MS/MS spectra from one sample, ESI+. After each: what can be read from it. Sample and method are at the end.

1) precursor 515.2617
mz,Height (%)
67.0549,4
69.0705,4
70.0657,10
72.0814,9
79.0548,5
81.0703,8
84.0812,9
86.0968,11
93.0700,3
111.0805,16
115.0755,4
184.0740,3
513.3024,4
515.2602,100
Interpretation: By mass alone: 111.0805 C7H11O+, 86.0968 C5H12N+, 70.0657 C4H8N+. No formula scored well. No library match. RT = 157 s

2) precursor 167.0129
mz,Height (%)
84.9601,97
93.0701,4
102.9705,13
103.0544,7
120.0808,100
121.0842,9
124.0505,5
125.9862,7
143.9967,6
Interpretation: Reads as calcium adduct ion (CaC5H7N2O2+). This scan alone may not settle the call. RT = 157 s

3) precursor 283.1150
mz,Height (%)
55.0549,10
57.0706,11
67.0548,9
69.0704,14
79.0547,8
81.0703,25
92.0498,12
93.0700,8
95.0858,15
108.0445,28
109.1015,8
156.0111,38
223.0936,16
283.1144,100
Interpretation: Precursor loses C2H4O2 to 223.0936. Ion formula probably C12H20NaO6+. Another ion of the same compound would help confirm this. RT = 158 s

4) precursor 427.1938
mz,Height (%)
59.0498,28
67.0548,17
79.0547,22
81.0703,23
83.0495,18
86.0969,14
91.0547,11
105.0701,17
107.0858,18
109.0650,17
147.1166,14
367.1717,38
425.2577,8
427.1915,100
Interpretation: By mass alone: 81.0703 C6H9+, 79.0547 C6H7+, 59.0498 C3H7O+. No formula scored well. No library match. RT = 159 s

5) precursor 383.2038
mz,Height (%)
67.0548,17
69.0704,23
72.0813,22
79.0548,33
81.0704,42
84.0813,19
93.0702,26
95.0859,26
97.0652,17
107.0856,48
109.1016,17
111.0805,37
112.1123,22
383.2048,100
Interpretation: By mass alone: 111.0805 C7H11O+, 107.0856 C8H11+, 81.0704 C6H9+. No formula scored well. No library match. RT = 159 s

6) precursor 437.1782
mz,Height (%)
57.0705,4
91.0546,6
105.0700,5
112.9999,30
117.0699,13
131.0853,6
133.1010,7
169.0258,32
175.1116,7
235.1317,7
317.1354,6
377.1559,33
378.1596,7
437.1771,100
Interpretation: Peaks explained: 235.1317 C12H20NaO3+, 175.1116 C12H15O+, 169.0258 C9H6NaO2+, 133.1010 C10H13+, 117.0699 C9H9+, 91.0546 C7H7+. C20H30NaO9+; most likely C20H30O9 as [M+Na]+. No structure assigned. RT = 160 s.
Chance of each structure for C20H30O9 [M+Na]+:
  C=C(CCOC(C)=O)CC1CC(OC(C)=O)C(OC(C)=O)C(CCOC(C)=O)O1, p=13%
  C=CC(CC(COC(C)=O)OC(C)=O)OC(C=C)CC(COC(C)=O)OC(C)=O, p=6%
  CC(=O)OC(C)CC(CC(CC1CC2CC(CC(=O)O2)O1)OC(C)=O)OC(C)=O (in silico), p=5%
  other, p=76%

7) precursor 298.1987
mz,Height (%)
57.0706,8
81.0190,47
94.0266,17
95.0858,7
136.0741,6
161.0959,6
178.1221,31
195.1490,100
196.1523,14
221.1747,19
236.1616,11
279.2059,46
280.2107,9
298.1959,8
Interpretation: Ion formula probably C14H29NNaO4+. Another ion of the same compound would help confirm this. RT = 160 s

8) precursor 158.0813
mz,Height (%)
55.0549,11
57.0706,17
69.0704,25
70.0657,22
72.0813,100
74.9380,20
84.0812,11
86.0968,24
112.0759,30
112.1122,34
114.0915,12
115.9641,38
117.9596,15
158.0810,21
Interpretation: Precursor loses CO2 to 114.0915, CH2O2 to 112.0759, C2H2O3 to 84.0812, C3H2O3 to 72.0813. Peaks explained: 112.0759 C6H10NO+, 86.0968 C5H12N+, 72.0813 C4H10N+, 70.0657 C4H8N+, 69.0704 C5H9+, 57.0706 C4H9+. C7H12NO3+; most likely C7H11NO3 as [M+H]+. No structure assigned. RT = 160 s

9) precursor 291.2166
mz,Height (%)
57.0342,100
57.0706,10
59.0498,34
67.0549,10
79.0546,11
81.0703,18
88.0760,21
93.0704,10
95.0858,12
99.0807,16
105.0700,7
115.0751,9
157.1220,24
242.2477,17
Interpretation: Fragments: 157.1220 C9H17O2+, 99.0807 C6H11O+, 95.0858 C7H11+, 81.0703 C6H9+, 59.0498 C3H7O+, 57.0342 C3H5O+. C15H31O5+; most likely C15H30O5 as [M+H]+. No structure assigned. RT = 161 s.
Chance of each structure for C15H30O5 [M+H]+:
  C=CCOCC(C)OCC(C)OCC(C)OCC(C)O, p=38%
  2-[2-[2-(2-prop-2-enoxypropoxy)propoxy]propoxy]propan-1-ol, C=CCOC(C)COC(C)COC(C)COC(C)CO, p=23%
  C=CCOCC(CC)(CO)COCC(CC)(CO)CO, p=3%
  other, p=36%

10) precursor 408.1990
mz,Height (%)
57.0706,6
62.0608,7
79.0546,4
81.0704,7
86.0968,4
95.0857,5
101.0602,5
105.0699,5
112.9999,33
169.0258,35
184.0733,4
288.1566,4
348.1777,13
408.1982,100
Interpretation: By mass alone: 81.0704 C6H9+, 62.0608 C2H8NO+, 57.0706 C4H9+. Tentative formulas, best first: C19H31NNaO7+ (96% of fragment height). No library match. RT = 162 s

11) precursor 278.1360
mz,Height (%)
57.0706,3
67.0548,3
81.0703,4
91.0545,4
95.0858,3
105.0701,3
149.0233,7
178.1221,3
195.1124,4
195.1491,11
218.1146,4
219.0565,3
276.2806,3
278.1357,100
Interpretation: Precursor loses C2H4O2 to 218.1146. By mass alone: 105.0701 C8H9+, 91.0545 C7H7+, 81.0703 C6H9+. No formula scored well. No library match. RT = 162 s

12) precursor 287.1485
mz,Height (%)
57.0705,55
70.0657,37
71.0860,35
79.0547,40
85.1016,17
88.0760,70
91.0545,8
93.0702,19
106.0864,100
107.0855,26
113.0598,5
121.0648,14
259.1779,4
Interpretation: Precursor loses C6H12O6 to 107.0855. By mass alone: 106.0864 C4H12NO2+, 88.0760 C4H10NO+, 57.0705 C4H9+. No formula scored well. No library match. RT = 162 s

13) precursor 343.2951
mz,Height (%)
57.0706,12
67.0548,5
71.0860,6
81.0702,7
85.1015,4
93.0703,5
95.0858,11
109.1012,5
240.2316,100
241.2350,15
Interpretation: Fragment formulas: 109.1012 C8H13+, 95.0858 C7H11+, 93.0703 C7H9+, 81.0702 C6H9+, 71.0860 C5H11+, 57.0706 C4H9+. Ion formula C19H39N2O3+; adduct and structure open. RT = 162 s

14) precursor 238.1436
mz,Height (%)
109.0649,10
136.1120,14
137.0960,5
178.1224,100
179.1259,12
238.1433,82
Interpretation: Precursor loses C2H4O2 to 178.1224. C13H20NO3+; most likely C13H19NO3 as [M+H]+. No structure assigned. RT = 163 s

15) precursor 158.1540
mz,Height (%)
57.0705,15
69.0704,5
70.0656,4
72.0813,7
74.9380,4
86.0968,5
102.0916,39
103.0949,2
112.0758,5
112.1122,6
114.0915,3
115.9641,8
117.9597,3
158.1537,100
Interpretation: Precursor loses C2H6O to 112.1122, C4H8 to 102.0916. Main product ions: 102.0916 C5H12NO+, 72.0813 C4H10N+, 57.0705 C4H9+. C9H20NO+; most likely C9H19NO as [M+H]+. No structure assigned. RT = 164 s

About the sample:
Mass spectrometer: Q Exactive Plus
Study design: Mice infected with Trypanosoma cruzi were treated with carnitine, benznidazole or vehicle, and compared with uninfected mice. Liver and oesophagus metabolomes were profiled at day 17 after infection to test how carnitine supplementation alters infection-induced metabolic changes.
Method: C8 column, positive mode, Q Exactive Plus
Run type: blank
Dataset: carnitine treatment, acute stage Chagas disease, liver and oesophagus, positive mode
